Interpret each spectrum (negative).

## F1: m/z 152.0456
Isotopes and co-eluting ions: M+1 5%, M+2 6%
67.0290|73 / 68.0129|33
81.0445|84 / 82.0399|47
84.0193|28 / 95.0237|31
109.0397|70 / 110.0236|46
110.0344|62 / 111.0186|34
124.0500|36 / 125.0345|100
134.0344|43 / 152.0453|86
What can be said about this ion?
Mass differences fit H2O to 134.0344, HCN to 125.0345, C2H2O to 110.0344, HNCO to 109.0397. Peaks explained: 125.0345 C5H5N2O2-, 81.0445 C4H5N2-, 67.0290 C3H3N2-. Best ion formula, uncertain: C6H6N3O2-. Retention 8.9 min.

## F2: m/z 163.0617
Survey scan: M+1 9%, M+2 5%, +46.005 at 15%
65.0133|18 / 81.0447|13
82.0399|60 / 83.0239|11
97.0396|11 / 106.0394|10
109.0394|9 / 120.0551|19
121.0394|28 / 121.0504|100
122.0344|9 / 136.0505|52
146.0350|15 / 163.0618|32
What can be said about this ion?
Mass differences fit NH3 to 146.0350, HCN to 136.0505, C2H2O to 121.0504, HNCO to 120.0551. Best ion formula, uncertain: C7H7N4O-. The call may need more than this one scan. Retention 8.6 min.

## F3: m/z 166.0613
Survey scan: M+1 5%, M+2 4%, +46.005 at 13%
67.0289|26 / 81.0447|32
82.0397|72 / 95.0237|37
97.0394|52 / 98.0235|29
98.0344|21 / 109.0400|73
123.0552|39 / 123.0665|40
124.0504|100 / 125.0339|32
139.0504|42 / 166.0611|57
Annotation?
Mass differences fit HCN to 139.0504, C2H2O to 124.0504, HNCO to 123.0552. Fragments with one fitting formula: 139.0504 C6H7N2O2-, 109.0400 C5H5N2O-. Retention 8.9 min.

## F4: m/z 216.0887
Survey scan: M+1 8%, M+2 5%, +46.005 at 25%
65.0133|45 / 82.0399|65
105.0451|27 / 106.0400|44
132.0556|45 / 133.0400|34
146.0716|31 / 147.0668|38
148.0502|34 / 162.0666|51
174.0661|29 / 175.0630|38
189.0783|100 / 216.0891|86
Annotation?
Mass differences fit HCN to 189.0783. Best ion formula, uncertain: C10H10N5O-. Retention 9.0 min.

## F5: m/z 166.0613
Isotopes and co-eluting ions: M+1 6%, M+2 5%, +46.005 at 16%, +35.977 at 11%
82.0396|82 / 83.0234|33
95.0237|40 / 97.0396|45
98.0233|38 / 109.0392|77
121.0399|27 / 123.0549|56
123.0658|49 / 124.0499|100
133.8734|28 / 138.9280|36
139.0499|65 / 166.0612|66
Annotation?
Mass differences fit HCN to 139.0499, C2H2O to 124.0499, HNCO to 123.0549, CH3NO to 121.0399. Best ion formula, uncertain: C7H8N3O2-. This scan alone may not settle the call. Retention 8.5 min.

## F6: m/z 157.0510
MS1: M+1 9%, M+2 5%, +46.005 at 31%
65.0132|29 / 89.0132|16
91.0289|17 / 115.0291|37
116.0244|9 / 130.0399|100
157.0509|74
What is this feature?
Mass differences fit HCN to 130.0399. Main product ions: 130.0399 C7H4N3-, 91.0289 C5H3N2-. Likely formula C8H6N4 ([M-H]-, ion C8H5N4-). Retention 8.8 min.

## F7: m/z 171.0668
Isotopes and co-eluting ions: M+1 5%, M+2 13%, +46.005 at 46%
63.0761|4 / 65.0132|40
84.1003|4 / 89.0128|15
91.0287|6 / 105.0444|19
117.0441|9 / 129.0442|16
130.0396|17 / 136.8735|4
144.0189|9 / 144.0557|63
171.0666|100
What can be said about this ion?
Mass differences fit HCN to 144.0557. Best ion formula, uncertain: C9H7N4-. Another ion of the same compound would help confirm this. Retention 8.6 min.

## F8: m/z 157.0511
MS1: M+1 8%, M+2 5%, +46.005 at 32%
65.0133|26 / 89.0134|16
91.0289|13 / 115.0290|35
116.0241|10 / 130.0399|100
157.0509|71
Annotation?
Mass differences fit HCN to 130.0399. Likely formula C8H6N4 ([M-H]-, ion C8H5N4-). Retention 8.9 min.

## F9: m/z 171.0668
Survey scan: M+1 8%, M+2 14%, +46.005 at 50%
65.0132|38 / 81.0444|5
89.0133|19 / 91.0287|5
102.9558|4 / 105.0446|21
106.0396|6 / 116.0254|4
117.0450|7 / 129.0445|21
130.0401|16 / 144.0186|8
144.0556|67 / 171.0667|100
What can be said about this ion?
Mass differences fit HCN to 144.0556. Best ion formula, uncertain: C9H7N4-. May be an in-source fragment. Retention 8.7 min.

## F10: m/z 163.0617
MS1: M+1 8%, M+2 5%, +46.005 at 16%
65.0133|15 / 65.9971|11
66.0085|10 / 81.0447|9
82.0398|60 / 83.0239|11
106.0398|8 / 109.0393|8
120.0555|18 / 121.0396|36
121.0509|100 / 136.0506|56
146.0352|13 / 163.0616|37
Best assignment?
Mass differences fit NH3 to 146.0352, HCN to 136.0506, C2H2O to 121.0509, HNCO to 120.0555. Best ion formula, uncertain: C7H7N4O-. The call may need more than this one scan. Retention 8.9 min.

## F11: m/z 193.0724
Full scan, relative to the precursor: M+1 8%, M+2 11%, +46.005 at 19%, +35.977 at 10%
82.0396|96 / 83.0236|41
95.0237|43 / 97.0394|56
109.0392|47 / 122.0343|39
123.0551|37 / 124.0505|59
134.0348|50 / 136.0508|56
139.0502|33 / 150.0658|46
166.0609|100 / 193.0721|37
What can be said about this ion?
Mass differences fit HCN to 166.0609, HNCO to 150.0658. Fragments with one fitting formula: 136.0508 C6H6N3O-. Retention 8.7 min.

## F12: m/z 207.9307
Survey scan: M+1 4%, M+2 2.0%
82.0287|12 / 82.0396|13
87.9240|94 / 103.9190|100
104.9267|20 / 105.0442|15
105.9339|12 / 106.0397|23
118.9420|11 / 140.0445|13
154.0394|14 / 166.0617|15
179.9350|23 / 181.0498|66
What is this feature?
Reads as inorganic or metal-containing ion. Retention 8.7 min.

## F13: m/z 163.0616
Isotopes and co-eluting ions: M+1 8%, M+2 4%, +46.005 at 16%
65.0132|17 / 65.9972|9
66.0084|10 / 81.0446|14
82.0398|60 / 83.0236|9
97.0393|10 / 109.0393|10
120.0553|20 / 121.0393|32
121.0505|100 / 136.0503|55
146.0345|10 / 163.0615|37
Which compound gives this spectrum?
Mass differences fit NH3 to 146.0345, HCN to 136.0503, C2H2O to 121.0505, HNCO to 120.0553. Fragments with one fitting formula: 121.0505 C4H9O4-. Retention 8.8 min.

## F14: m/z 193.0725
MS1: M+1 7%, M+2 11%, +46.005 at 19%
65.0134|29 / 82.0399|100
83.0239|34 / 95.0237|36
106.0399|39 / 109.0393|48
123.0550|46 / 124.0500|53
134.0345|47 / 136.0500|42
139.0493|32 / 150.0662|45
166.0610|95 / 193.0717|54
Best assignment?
Mass differences fit HCN to 166.0610, HNCO to 150.0662. Retention 8.9 min.

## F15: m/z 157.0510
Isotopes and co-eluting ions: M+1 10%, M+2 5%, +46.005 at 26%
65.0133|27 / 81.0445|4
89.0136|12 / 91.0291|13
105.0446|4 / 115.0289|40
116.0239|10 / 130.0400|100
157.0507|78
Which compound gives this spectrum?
Mass differences fit HCN to 130.0400. Likely formula C8H6N4 ([M-H]-, ion C8H5N4-). Retention 8.6 min.

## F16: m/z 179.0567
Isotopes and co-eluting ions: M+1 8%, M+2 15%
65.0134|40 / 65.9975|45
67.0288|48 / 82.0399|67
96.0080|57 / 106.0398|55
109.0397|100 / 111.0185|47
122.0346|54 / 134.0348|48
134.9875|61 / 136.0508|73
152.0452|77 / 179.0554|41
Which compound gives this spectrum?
Mass differences fit HCN to 152.0452, HNCO to 136.0508, CH3NO to 134.0348. Fragments with one fitting formula: 136.0508 C6H6N3O-. Retention 8.6 min.

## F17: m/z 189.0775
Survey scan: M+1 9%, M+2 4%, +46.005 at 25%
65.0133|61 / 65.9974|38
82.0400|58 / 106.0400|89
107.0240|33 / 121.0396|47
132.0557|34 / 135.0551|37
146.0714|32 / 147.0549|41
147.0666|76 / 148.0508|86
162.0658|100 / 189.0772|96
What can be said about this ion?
Mass differences fit HCN to 162.0658, C2H2O to 147.0666, HNCO to 146.0714. Fragments with one fitting formula: 146.0714 C8H8N3-. Retention 8.7 min.

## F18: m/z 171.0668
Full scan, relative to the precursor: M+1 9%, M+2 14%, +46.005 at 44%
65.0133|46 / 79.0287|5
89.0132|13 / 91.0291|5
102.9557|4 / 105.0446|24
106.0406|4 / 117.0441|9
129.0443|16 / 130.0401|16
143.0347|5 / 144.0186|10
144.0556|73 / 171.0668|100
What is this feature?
Mass differences fit HCN to 144.0556. Best ion formula, uncertain: C9H7N4-. The call may need more than this one scan. Retention 8.9 min.
Ranked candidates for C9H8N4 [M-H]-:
2-(2-phenylhydrazinyl)propanedinitrile, N#CC(C#N)NNc1ccccc1 0.11
CC(CC(C#N)C#N)C(C#N)C#N (in silico) 0.04
2-ethylpropane-1,1,3,3-tetracarbonitrile, CCC(C(C#N)C#N)C(C#N)C#N 0.03
not listed 0.82

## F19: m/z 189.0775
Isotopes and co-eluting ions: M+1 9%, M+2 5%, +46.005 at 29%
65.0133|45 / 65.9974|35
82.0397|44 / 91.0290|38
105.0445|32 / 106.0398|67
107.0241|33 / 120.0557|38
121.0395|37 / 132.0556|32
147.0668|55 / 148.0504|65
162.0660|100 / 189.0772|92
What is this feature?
Mass differences fit HCN to 162.0660, C2H2O to 147.0668. Fragments with one fitting formula: 147.0668 C7H7N4-. Retention 9.0 min.

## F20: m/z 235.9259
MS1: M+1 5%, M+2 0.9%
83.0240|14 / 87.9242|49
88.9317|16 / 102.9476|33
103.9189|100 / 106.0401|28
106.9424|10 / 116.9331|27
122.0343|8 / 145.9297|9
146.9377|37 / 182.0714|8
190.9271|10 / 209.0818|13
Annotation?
Reads as inorganic or metal-containing ion. Retention 8.7 min.

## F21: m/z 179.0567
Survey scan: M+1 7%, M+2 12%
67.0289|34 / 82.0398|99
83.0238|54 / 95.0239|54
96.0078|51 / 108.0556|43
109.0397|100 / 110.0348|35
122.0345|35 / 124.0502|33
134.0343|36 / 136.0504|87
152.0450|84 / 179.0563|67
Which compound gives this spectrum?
Mass differences fit HCN to 152.0450, HNCO to 136.0504, CH3NO to 134.0343. Retention 9.0 min.

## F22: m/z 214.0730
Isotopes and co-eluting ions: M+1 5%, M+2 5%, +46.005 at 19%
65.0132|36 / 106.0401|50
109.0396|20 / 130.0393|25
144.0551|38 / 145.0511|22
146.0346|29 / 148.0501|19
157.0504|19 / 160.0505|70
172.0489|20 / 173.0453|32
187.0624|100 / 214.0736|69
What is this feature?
Mass differences fit HCN to 187.0624. Best ion formula, uncertain: C10H8N5O-. May be an in-source fragment. Retention 8.8 min.

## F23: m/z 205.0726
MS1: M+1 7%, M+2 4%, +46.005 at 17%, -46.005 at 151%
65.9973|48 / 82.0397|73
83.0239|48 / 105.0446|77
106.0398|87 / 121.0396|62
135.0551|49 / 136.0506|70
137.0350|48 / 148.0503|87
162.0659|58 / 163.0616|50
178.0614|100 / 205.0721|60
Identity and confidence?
Mass differences fit HCN to 178.0614, C2H2O to 163.0616, HNCO to 162.0659. Ion formula C9H9N4O2-; adduct and structure open. This scan alone may not settle the call. Retention 8.7 min.

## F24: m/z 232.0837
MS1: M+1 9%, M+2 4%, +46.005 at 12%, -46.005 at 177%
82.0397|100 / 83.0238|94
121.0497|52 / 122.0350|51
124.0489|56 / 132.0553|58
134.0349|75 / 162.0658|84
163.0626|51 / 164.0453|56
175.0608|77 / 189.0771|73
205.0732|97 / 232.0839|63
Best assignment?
Mass differences fit HCN to 205.0732, HNCO to 189.0771. Best ion formula, uncertain: C10H10N5O2-. Retention 8.9 min.

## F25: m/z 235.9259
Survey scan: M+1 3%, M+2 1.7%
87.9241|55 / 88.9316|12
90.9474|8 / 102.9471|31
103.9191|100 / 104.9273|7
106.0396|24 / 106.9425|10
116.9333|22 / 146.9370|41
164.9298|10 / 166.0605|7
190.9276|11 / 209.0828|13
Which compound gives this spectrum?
Reads as inorganic or metal-containing ion. Retention 8.5 min.

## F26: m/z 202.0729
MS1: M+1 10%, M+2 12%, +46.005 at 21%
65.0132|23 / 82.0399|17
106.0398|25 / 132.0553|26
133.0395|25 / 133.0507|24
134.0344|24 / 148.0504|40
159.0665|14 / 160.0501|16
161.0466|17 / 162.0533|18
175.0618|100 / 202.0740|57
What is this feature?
Mass differences fit HCN to 175.0618, HNCO to 159.0665. Best ion formula, uncertain: C9H8N5O-. Another ion of the same compound would help confirm this. Retention 8.7 min.

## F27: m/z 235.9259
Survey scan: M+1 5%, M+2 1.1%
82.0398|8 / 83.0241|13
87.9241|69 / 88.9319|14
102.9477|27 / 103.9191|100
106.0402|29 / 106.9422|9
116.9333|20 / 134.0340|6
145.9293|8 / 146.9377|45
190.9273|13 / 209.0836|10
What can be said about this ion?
Reads as inorganic or metal-containing ion. This scan alone may not settle the call. Retention 8.9 min.

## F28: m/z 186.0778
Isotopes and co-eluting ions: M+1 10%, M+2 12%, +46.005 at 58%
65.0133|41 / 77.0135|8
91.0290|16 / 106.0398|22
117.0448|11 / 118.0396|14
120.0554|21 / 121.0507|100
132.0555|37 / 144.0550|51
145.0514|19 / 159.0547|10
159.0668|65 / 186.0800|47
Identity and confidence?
Mass differences fit HCN to 159.0668. Best ion formula, uncertain: C9H8N5-. Another ion of the same compound would help confirm this. Retention 8.8 min.

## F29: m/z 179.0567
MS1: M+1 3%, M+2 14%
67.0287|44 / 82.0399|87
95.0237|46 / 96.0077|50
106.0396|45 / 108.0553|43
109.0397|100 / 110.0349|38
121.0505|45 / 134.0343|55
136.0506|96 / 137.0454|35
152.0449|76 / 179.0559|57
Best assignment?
Mass differences fit HCN to 152.0449, C2H2O to 137.0454, HNCO to 136.0506, CH3NO to 134.0343. Fragments with one fitting formula: 121.0505 C4H9O4-. Retention 8.8 min.

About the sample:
Species: Homo sapiens
Mass spectrometer: Thermo Q Exactive HF hybrid Orbitrap
Method: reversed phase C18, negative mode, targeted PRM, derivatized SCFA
Time: mid-childhood
Material: stool
Clinical group: no peanut allergy
Sample: chromatography: Reversed phase; Acquity BEH C18 (150 x 2mm, 1.7um); treatment: control_mid-childhood
Study: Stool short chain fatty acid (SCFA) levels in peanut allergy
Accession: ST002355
